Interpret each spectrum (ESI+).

{"spectrum": "F1", "prec_mz": 1087.0394, "peaks": [[1087.0358,1.000,"C70H136NO6+ precursor"],[787.7513,0.206,"C52H99O4+"],[813.7691,0.187,"C54H101O4+"],[577.5193,0.139],[603.5337,0.035,"C39H71O4+"],[815.7903,0.020,"C54H103O4+"],[549.4896,0.016],[1070.0035,0.011]]}
-> Ion C70H136NO6+, likely [M+NH4]+ of C70H132O6; structure open. tR 767 s.

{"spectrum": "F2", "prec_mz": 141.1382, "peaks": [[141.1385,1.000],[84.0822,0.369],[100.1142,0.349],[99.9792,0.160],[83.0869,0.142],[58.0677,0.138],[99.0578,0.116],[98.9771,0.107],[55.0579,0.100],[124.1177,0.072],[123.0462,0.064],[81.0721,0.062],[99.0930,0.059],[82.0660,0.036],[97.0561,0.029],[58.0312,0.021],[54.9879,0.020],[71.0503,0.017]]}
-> Tentative composition C8H17N2+. tR 1094 s.

{"spectrum": "F3", "prec_mz": 548.5018, "peaks": [[475.4145,1.000,"C31H55O3+"],[548.5031,0.965,"C35H66NO3+ precursor"],[419.3522,0.850,"C27H47O3+"],[149.0597,0.380,"C9H9O2+"],[107.0495,0.217,"C7H7O+"],[167.0701,0.184,"C9H11O3+"],[531.4789,0.130,"C35H63O3+"],[102.1293,0.096],[489.2560,0.095],[88.1139,0.088],[163.1103,0.065]]}
-> Likely Irganox 1076, CCCCCCCCCCCCCCCCCCOC(=O)CCc1cc(C(C)(C)C)c(O)c(C(C)(C)C)c1 or a close isomer (C35H62O3, [M+NH4]+). Class: Fatty Acyls. tR 866 s.
Possible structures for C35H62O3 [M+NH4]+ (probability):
  Irganox 1076, CCCCCCCCCCCCCCCCCCOC(=O)CCc1cc(C(C)(C)C)c(O)c(C(C)(C)C)c1 0.38
  octadecyl 3-(2,3-ditert-butyl-4-hydroxyphenyl)propanoate, CCCCCCCCCCCCCCCCCCOC(=O)CCc1ccc(O)c(C(C)(C)C)c1C(C)(C)C 0.03
  other 0.59

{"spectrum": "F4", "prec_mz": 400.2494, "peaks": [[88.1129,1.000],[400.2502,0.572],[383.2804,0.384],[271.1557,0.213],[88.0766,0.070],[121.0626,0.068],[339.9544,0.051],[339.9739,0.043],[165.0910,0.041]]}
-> Fragments with one fitting formula: 88.1129 C5H14N+, 88.0766 C4H10NO+. tR 1076 s.

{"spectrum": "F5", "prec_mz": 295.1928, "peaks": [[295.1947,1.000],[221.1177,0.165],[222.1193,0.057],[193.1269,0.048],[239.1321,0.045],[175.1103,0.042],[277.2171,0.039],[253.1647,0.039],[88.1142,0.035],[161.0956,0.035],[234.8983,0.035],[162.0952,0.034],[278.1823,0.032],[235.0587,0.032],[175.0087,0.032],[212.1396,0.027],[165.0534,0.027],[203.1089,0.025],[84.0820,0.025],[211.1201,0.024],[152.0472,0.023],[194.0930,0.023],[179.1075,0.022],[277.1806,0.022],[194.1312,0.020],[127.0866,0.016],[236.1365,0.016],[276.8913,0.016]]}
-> Neutral losses: C4H8 to 239.1321. Fragments with one fitting formula: 84.0820 C5H10N+. tR 868 s.

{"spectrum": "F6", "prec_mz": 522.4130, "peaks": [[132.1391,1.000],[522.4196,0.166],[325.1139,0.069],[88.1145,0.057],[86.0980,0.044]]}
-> Candidate ion formulas, none certain: C31H56NO5+, score 0.17. Fragments with one fitting formula: 132.1391 C7H18NO+. tR 998 s.

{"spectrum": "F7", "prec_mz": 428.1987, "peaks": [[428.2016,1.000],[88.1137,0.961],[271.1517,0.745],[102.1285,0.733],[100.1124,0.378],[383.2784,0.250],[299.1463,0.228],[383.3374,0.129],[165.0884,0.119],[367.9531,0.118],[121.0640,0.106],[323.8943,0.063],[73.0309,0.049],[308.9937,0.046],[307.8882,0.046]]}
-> Fragments with one fitting formula: 102.1285 C6H16N+, 100.1124 C6H14N+. tR 1135 s.

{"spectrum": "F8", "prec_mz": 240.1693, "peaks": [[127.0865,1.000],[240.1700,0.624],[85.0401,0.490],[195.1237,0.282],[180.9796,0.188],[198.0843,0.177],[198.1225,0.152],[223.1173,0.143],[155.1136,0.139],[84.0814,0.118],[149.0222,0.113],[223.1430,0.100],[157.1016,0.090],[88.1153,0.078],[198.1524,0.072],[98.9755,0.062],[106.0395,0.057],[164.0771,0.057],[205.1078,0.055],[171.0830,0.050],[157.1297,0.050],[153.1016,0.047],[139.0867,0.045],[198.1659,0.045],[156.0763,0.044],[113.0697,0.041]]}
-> Candidate ion formulas, none certain: C12H22N3O2+, score 0.59. If C12H22N3O2+: fragments: 223.1430 C12H19N2O2+, 156.0763 C6H10N3O2+, 153.1016 C8H13N2O+, 139.0867 C7H11N2O+, 127.0865 C6H11N2O+, 106.0395 C5H4N3+, 85.0401 C3H5N2O+, 84.0814 C5H10N+. Neutral losses: C3H6 to 198.1225. tR 1111 s.

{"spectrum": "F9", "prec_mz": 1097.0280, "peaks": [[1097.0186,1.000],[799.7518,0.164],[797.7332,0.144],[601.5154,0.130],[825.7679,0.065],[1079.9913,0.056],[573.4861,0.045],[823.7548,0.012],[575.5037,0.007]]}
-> Ion C71H134NO6+, likely [M+NH4]+ of C71H130O6; structure open. tR 738 s.

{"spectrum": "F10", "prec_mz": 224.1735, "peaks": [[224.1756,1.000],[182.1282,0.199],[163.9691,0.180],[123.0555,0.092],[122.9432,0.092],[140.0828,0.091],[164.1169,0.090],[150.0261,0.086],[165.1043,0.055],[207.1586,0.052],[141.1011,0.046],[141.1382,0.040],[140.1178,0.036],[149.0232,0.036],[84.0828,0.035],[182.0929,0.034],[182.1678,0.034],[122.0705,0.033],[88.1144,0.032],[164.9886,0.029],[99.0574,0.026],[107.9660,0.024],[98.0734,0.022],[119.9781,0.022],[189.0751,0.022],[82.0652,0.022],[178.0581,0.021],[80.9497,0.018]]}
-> Neutral losses: C3H6 to 182.1282. Fragments with one fitting formula: 141.1382 C8H17N2+, 140.1178 C7H14N3+. tR 1049 s.

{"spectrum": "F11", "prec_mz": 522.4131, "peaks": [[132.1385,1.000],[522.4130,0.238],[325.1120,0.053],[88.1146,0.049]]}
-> Candidate ion formulas, none certain: C31H56NO5+, score 0.25. Fragments with one fitting formula: 132.1385 C7H18NO+. tR 1036 s.

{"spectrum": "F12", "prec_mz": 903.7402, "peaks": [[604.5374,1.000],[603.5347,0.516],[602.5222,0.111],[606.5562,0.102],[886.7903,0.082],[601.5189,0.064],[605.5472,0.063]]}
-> Tentative composition C57H100NaO6+. This spectrum alone may not be enough to confirm it. tR 963 s.

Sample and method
Organism or sample type: Mus musculus
Study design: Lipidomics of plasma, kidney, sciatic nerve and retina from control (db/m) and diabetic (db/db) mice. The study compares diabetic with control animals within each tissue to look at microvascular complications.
Genotype: db/db
Material: sciatic nerve
Health: diabetic
Enos background: +/+
Title: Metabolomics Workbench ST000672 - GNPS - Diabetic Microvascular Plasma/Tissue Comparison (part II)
